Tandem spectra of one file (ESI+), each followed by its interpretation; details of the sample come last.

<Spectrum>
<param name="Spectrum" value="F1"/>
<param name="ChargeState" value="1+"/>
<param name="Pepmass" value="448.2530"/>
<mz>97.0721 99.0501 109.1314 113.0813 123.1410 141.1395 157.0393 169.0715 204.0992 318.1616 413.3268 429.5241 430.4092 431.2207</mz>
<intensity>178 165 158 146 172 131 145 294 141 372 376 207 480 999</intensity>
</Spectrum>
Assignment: By mass alone: 169.0715 C6H9N4O2+, 113.0813 C4H9N4+. Retention time: 228 s.

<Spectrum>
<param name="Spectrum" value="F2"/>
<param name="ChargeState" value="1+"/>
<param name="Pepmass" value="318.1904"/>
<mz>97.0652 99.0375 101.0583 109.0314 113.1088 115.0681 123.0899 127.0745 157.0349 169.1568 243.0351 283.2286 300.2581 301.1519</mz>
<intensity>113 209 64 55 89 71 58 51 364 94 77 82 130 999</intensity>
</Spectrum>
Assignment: The ion is C15H28NO6+. A better scan would help confirm this. Retention time: 256 s.

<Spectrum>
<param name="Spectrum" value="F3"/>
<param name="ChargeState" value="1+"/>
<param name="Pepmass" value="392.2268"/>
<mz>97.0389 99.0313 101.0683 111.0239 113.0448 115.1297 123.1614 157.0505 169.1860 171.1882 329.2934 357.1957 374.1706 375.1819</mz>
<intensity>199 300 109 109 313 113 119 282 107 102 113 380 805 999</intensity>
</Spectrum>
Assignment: By mass alone: 157.0505 C8H5N4+, 97.0389 C4H5N2O+. Retention time: 211 s.

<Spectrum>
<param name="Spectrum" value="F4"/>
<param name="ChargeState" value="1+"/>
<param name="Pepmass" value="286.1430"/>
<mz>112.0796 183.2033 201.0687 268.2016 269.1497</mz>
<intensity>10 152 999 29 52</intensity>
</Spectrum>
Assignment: The ion is C17H20NO3+. A better scan would help confirm this. Confidence 0.92. Retention time: 233 s.
Peak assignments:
201.0687 C16H9+ loss of CH11NO3

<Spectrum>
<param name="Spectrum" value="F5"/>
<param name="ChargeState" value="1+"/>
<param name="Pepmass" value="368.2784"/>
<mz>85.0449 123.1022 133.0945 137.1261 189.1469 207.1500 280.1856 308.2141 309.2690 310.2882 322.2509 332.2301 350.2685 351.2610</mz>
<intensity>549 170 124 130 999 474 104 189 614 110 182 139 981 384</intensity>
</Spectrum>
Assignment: Best ion formula, uncertain: C21H38NO4+. Retention time: 246 s.

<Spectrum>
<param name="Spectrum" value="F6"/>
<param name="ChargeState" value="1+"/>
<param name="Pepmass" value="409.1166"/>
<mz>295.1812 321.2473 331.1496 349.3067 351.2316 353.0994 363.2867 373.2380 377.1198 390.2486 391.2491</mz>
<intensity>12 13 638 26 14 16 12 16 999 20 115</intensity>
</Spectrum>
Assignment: Reads as metal adduct ion. A better scan would help confirm this. Confidence 0.79. Retention time: 260 s.

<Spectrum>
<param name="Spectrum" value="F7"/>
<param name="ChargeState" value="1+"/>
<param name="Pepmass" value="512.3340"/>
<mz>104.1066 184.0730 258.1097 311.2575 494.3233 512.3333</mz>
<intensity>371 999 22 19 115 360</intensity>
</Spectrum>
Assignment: Tentatively the lipid LPC 16:0;O (C24H50NO8P, [M+H]+). Confidence 0.99. Retention time: 222 s.
Peak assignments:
104.1066 C5H14NO+
184.0730 C5H15NO4P+
494.3233 C24H49NO7P+ loss of H2O
512.3333 precursor

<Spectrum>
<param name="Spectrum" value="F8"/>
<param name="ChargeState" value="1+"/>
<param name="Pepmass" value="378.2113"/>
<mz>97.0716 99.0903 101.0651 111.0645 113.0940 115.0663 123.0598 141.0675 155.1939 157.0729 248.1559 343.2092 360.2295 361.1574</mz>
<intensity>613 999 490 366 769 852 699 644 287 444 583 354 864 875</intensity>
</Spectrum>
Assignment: Best ion formula, uncertain: C17H32NO8+. A better scan would help confirm this. Much of the strong signal is not assigned to this ion. Retention time: 252 s.

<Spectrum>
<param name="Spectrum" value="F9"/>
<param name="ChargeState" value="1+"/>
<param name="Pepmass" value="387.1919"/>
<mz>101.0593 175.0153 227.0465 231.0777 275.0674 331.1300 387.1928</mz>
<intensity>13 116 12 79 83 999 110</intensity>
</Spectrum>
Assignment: Losses from the precursor: C4H8 to 331.1300. Tentative formulas, best first: C19H32O6P+ 0.58; C24H28NaO3+ 0.09. Assuming C19H32O6P+: assigned ions: 331.1300 C15H24O6P+, 275.0674 C11H16O6P+, 231.0777 C10H16O4P+, 175.0153 C6H8O4P+. Retention time: 248 s.

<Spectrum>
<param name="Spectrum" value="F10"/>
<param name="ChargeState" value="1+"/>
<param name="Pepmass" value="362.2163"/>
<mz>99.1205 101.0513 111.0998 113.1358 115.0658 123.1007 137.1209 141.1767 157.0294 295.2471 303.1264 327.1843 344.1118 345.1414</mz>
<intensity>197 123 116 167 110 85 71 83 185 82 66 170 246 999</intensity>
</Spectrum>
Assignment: The ion is C17H32NO7+. A better scan would help confirm this. Much of the strong signal is not assigned to this ion. Retention time: 218 s.

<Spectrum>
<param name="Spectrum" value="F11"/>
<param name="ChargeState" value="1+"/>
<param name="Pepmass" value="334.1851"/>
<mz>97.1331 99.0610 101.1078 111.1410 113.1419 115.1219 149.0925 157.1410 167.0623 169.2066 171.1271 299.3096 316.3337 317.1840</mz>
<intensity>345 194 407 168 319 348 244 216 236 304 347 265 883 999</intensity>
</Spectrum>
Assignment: The ion is C15H28NO7+. A better scan would help confirm this. Much of the strong signal is not assigned to this ion. Retention time: 253 s.

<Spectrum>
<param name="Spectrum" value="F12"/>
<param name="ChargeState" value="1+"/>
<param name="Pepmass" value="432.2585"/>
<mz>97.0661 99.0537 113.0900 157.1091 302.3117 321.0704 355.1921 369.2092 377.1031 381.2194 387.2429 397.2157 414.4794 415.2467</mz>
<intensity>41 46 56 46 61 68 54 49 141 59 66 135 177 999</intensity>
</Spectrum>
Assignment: Best ion formula, uncertain: C21H38NO8+. A better scan would help confirm this. Much of the strong signal is not assigned to this ion. Retention time: 239 s.

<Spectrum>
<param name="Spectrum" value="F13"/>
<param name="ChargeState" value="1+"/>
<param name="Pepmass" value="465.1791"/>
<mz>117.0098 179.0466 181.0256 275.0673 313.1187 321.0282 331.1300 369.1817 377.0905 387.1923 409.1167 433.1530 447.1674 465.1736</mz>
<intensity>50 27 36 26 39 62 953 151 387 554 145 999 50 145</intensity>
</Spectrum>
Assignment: Losses from the precursor: CH4O to 433.1530, C4H8 to 409.1167. Tentative formulas, best first: C20H35O8P2+ 0.57. Top candidate: [M+H]+ of C20H34O8P2. Assuming C20H35O8P2+: main product ions: 447.1674 C20H33O7P2+, 433.1530 C19H31O7P2+, 409.1167 C16H27O8P2+, 377.0905 C15H23O7P2+, 369.1817 C19H30O5P+, 321.0282 C11H15O7P2+. Retention time: 236 s.

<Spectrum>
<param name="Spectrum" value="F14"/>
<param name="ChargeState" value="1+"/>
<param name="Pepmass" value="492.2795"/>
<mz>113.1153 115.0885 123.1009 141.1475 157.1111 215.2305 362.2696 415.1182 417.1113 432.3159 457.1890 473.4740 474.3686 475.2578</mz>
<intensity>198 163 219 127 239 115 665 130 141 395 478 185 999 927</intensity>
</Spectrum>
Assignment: Best ion formula, uncertain: C23H42NO10+. A better scan would help confirm this. Retention time: 250 s.

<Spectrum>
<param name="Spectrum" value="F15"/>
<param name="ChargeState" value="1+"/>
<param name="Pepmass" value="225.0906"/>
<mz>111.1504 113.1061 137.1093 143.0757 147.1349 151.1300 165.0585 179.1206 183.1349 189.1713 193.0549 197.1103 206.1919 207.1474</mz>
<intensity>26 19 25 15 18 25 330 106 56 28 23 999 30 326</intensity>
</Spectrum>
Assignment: The ion is C15H13O2+. A better scan would help confirm this. Much of the strong signal is not assigned to this ion. Retention time: 266 s.

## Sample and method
Mass spectrometer: LTQ Velos ETD
This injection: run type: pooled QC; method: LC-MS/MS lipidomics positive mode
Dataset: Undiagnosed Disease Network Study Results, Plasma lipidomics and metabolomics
